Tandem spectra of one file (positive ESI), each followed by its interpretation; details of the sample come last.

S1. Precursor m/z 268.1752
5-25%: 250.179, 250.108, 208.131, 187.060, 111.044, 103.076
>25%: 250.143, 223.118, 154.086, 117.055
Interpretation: Best ion formula, uncertain: C11H26NO6+. Eluted at 165 s.
Fragment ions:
- 223.118 C9H19O6+ (loss of C2H7N)
- 154.086 C8H12NO2+ (loss of C3H14O4)
- 117.055 C5H9O3+ (loss of C6H17NO3)
- 111.044 C6H7O2+ (loss of C5H19NO4)
- 103.076 C5H11O2+ (loss of C6H15NO4)

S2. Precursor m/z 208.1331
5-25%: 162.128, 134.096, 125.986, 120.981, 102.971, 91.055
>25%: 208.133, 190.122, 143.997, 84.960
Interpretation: Composition C12H18NO2+; not identified further. Eluted at 167 s.

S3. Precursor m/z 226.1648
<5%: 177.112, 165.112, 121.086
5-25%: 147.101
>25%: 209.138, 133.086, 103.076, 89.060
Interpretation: [M+NH4]+ of C9H20O5, probably COCCOCCOCCOCCO. Likely class: Organooxygen compounds. Eluted at 167 s.
Fragment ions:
- 209.138 C9H21O5+ (loss of NH3)
- 165.112 C7H17O4+ (loss of C2H7NO)
- 147.101 C7H15O3+ (loss of C2H9NO2)
- 103.076 C5H11O2+ (loss of C4H13NO3)
- 89.060 C4H9O2+ (loss of C5H15NO3)
Possible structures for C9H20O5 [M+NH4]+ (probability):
- COCCOCCOCCOCCO, p=81%
- something else, p=19%

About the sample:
Source given for the study: environmental samples
Acquired on: Q Exactive
Preparation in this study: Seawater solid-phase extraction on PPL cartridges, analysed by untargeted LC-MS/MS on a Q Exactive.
Material: coastal sea water DOM
Extract: PPL solid-phase extraction
Study: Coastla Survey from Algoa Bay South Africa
